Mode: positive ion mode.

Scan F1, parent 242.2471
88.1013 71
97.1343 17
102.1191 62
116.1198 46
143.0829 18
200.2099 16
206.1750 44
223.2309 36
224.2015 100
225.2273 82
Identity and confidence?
Best ion formula, uncertain: C15H32NO+. Some main peaks are unassigned, so the spectrum may be mixed. Retention time: 23.0 min.

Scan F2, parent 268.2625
95.0853 7 C7H11+
97.1010 11 C7H13+
114.0913 10 C6H12NO+
128.1070 8 C7H14NO+
135.1169 10 C10H15+
149.1326 10
163.1483 7
233.2266 37 C17H29+ (H2O + NH3 lost)
251.2370 31 C17H31O+ (NH3 lost)
268.2635 100 C17H34NO+ (precursor)
Which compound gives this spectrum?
Tentatively the lipid FA 17:1 amide (C17H33NO, [M+H]+). Estimated probability 0.57. Retention time: 22.8 min.

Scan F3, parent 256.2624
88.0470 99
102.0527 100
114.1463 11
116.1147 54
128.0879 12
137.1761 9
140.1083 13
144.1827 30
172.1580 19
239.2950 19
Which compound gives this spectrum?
Best ion formula, uncertain: C16H34NO+. Some main peaks are unassigned, so the spectrum may be mixed. Retention time: 23.3 min.

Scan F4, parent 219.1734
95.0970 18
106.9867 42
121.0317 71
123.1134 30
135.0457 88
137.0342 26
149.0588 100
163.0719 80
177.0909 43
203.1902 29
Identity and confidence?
Best ion formula, uncertain: C15H23O+. A better scan would help confirm this. Some main peaks are unassigned, so the spectrum may be mixed. Retention time: 22.6 min.

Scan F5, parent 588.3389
151.8680 10
219.1204 3
241.0653 8
370.1519 100 C21H21N3NaO2+
570.5063 3
Annotation?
[M+Na]+ of C33H47N3O5, probably CC(C)(C)c1cc(Cn2c(=O)[nH]c(=O)n(Cc3cc(C(C)(C)C)c(O)c(C(C)(C)C)c3)c2=O)cc(C(C)(C)C)c1O. A better scan would help confirm this. Estimated probability 0.71. Retention time: 22.6 min.
Chance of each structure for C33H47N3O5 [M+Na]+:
  0.71 CC(C)(C)c1cc(Cn2c(=O)[nH]c(=O)n(Cc3cc(C(C)(C)C)c(O)c(C(C)(C)C)c3)c2=O)cc(C(C)(C)C)c1O
  0.29 none of these

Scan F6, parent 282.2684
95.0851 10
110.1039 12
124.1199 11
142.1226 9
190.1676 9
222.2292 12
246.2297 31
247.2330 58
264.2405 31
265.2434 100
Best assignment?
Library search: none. No confident formula. Neutral losses: NH3 to 265.2434, H2O + NH3 to 247.2330. Retention time: 22.2 min.

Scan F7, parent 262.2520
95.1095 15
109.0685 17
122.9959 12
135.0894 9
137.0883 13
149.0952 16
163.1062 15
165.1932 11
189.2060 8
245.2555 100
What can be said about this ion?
The ion is C18H32N+. A better scan would help confirm this. Some main peaks are unassigned, so the spectrum may be mixed. Retention time: 22.4 min.

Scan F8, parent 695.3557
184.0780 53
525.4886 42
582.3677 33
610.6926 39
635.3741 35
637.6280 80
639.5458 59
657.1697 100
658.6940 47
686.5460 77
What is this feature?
Best ion formula, uncertain: C35H57N2O8P2+. This ion alone may not settle the call. Some main peaks are unassigned, so the spectrum may be mixed. Retention time: 22.8 min.

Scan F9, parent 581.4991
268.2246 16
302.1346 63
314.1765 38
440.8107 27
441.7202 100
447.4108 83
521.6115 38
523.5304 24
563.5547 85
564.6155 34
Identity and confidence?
Best ion formula, uncertain: C36H66N2NaO2+. This ion alone may not settle the call. Retention time: 22.2 min.

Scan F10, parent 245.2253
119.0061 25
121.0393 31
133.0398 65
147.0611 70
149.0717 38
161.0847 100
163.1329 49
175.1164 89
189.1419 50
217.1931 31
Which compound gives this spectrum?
The ion is C18H29+. A better scan would help confirm this. Some main peaks are unassigned, so the spectrum may be mixed. Retention time: 23.2 min.

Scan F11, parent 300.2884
95.0853 4 C7H11+
97.1010 1
109.1010 3 C8H13+
123.1168 2
137.1326 1
239.2370 5 C16H31O+ (C2H7NO lost)
270.2794 1
282.2792 11 C18H36NO+ (H2O lost)
283.2631 45 C18H35O2+ (NH3 lost)
300.2896 100 C18H38NO2+ (precursor)
What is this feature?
[M+H]+ of C18H37NO2; probably Palmitoylethanolamide, CCCCCCCCCCCCCCCC(=O)NCCO or a near isomer. Likely class: Organonitrogen compounds. Estimated probability 0.74. Retention time: 22.5 min.
Chance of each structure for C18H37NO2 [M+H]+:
  0.74 Palmitoylethanolamide, CCCCCCCCCCCCCCCC(=O)NCCO
  0.04 2-aminoethyl hexadecanoate, CCCCCCCCCCCCCCCC(=O)OCCN
  0.22 none of these

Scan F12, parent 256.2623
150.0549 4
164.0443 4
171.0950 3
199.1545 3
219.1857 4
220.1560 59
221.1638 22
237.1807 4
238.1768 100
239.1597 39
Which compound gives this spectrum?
Best ion formula, uncertain: C16H34NO+. Some main peaks are unassigned, so the spectrum may be mixed. Retention time: 22.3 min.

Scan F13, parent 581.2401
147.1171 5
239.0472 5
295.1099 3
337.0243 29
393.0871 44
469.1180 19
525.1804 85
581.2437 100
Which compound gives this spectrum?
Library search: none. Candidate ion formulas, none certain: C29H43O8P2+ (100% of fragment height); C23H42NaO15+ (100% of fragment height). Neutral losses: C4H8 to 525.1804. Small ions: 147.1171 C11H15+. Retention time: 23.2 min.

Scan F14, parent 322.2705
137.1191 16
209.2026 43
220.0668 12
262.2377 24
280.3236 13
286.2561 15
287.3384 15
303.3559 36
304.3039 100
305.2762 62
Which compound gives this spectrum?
Best ion formula, uncertain: C18H37NNaO2+. This ion alone may not settle the call. Some main peaks are unassigned, so the spectrum may be mixed. Retention time: 22.5 min.

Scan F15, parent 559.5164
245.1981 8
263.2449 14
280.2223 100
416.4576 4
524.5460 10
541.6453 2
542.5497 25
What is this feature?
Best ion formula, uncertain: C36H67N2O2+. A better scan would help confirm this. Some main peaks are unassigned, so the spectrum may be mixed. Retention time: 23.2 min.

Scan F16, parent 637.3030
337.0242 7 C11H15O8P2+
393.0870 16 C15H23O8P2+
469.1177 5 C21H27O8P2+
525.1802 40 C25H35O8P2+
581.2432 100 C29H43O8P2+ (C4H8 lost)
582.2502 2
637.3060 12 C33H51O8P2+ (precursor)
Best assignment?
Best ion formula, uncertain: C33H51O8P2+. This ion alone may not settle the call. Estimated probability 0.64. Retention time: 22.6 min.

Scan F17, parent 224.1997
95.0853 6 C7H11+
109.1010 9 C8H13+
114.0913 3 C6H12NO+
123.1167 5 C9H15+
128.1069 6 C7H14NO+ (C7H12 lost)
133.1011 4
165.1638 5 C12H21+ (C2H5NO lost)
189.1639 39 C14H21+ (H2O + NH3 lost)
207.1745 42 C14H23O+ (NH3 lost)
224.2009 100 C14H26NO+ (precursor)
Identity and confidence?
Tentatively the lipid FA 14:2 amide (C14H25NO, [M+H]+). Estimated probability 0.75. Retention time: 22.4 min.

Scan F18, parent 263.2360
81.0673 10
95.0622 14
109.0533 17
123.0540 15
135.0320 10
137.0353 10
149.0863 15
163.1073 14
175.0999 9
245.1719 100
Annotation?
Best ion formula, uncertain: C18H31O+. A better scan would help confirm this. Some main peaks are unassigned, so the spectrum may be mixed. Retention time: 22.0 min.

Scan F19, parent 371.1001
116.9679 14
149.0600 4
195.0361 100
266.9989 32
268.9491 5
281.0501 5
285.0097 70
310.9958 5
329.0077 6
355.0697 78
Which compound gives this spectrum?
Likely siloxane background ion. Estimated probability 0.95. Retention time: 21.9 min.

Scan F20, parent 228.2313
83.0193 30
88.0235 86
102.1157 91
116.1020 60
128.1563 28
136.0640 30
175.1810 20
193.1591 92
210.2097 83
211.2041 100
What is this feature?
Best ion formula, uncertain: C14H30NO+. Some main peaks are unassigned, so the spectrum may be mixed. Retention time: 23.0 min.

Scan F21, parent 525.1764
141.0706 9 C11H9+
227.0480 8
239.0478 38 C11H12O4P+
283.1106 5
337.0254 15 C11H15O8P2+
393.0885 6 C22H18O5P+
413.0569 14 C17H19O8P2+
469.1194 82 C21H27O8P2+ (C4H8 lost)
470.1230 19
525.1823 100 C25H35O8P2+ (precursor)
Identity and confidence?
Best ion formula, uncertain: C25H35O8P2+. A better scan would help confirm this. Estimated probability 0.72. Retention time: 22.9 min.
Chance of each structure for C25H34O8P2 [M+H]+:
  0.08 CC(C)(C)c1ccc(OP2(=O)OCC3(CO2)COP(=O)(Oc2ccc(C(C)(C)C)cc2)OC3)cc1 (in silico)
  0.03 CC(C)(C)c1ccccc1OP1(=O)OCC2(CO1)COP(=O)(Oc1ccccc1C(C)(C)C)OC2 (in silico)
  0.89 none of these

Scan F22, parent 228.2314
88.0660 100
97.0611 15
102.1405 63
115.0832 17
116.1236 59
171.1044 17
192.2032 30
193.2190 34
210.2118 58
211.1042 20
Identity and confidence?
Best ion formula, uncertain: C14H30NO+. A better scan would help confirm this. Some main peaks are unassigned, so the spectrum may be mixed. Retention time: 21.9 min.

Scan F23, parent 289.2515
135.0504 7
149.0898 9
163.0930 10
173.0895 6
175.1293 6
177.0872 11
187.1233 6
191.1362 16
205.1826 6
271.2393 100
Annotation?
Best ion formula, uncertain: C20H33O+. Retention time: 23.0 min.

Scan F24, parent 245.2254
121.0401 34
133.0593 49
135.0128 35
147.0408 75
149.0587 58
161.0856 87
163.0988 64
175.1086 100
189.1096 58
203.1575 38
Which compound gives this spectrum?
Best ion formula, uncertain: C18H29+. This ion alone may not settle the call. Some main peaks are unassigned, so the spectrum may be mixed. Retention time: 22.2 min.

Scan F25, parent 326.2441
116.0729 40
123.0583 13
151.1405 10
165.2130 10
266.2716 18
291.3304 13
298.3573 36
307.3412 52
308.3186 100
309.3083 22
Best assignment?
The ion is C20H33NNaO+. This ion alone may not settle the call. Some main peaks are unassigned, so the spectrum may be mixed. Retention time: 22.1 min.

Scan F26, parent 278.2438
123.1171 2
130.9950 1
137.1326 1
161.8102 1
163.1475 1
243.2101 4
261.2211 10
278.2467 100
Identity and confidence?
Best ion formula, uncertain: C16H33NNaO+. This ion alone may not settle the call. Retention time: 23.3 min.

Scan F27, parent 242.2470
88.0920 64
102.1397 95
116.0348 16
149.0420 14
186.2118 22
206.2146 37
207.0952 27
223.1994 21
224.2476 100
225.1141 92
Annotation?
Best ion formula, uncertain: C15H32NO+. Some main peaks are unassigned, so the spectrum may be mixed. Retention time: 21.9 min.

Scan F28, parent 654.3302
337.0226 2
369.1832 7 C19H30O5P+
393.0873 9 C15H23O8P2+
465.2206 2
469.1153 3
525.1798 25 C25H35O8P2+
581.2427 100 C29H43O8P2+ (C4H11N lost)
598.2683 12 C29H46NO8P2+ (C4H8 lost)
637.3058 37 C33H51O8P2+ (NH3 lost)
654.3266 9 C33H54NO8P2+ (precursor)
What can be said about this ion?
Best ion formula, uncertain: C33H54NO8P2+. Estimated probability 0.58. Retention time: 22.6 min.
Chance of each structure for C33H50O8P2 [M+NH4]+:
  0.33 CC(C)(C)c1ccc(OP2(=O)OCC3(CO2)COP(=O)(Oc2ccc(C(C)(C)C)cc2C(C)(C)C)OC3)c(C(C)(C)C)c1
  0.67 none of these

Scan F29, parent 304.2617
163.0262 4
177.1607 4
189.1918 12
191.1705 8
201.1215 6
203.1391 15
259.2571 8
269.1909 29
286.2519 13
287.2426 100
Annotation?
Best ion formula, uncertain: C20H34NO+. Some main peaks are unassigned, so the spectrum may be mixed. Retention time: 22.1 min.

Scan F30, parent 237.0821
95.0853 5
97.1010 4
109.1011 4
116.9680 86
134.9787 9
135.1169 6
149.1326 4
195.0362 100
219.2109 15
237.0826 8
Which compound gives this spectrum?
Reads as calcium adduct ion (CaC8H21O3S+). Estimated probability 0.93. Retention time: 22.0 min.

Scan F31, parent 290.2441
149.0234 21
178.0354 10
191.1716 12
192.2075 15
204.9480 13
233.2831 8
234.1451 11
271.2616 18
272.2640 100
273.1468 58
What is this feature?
The ion is C17H33NNaO+. This ion alone may not settle the call. Some main peaks are unassigned, so the spectrum may be mixed. Retention time: 22.0 min.

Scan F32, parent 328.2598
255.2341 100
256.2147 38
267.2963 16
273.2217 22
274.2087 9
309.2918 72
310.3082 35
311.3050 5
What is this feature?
The ion is C20H35NNaO+. This ion alone may not settle the call. Some main peaks are unassigned, so the spectrum may be mixed. Retention time: 23.0 min.

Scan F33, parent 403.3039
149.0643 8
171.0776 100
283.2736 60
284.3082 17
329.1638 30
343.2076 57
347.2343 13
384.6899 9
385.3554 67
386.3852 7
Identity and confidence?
Best ion formula, uncertain: C22H43O6+. A better scan would help confirm this. Some main peaks are unassigned, so the spectrum may be mixed. Retention time: 21.8 min.

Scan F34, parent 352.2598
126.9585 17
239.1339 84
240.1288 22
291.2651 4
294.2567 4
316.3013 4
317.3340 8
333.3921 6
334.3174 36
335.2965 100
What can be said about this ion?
The ion is C22H35NNaO+. This ion alone may not settle the call. Some main peaks are unassigned, so the spectrum may be mixed. Retention time: 22.0 min.

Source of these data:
Organism: Homo sapiens
Instrument: LTQ Orbitrap Velos
Preparation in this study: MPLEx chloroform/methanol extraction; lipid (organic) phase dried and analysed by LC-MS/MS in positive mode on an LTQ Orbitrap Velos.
Treatment: MERS-CoV expressing RFP infection
Time: 18 hours
Material: Calu-3 2B4 cells
Method: lipidomics, positive mode
Dataset: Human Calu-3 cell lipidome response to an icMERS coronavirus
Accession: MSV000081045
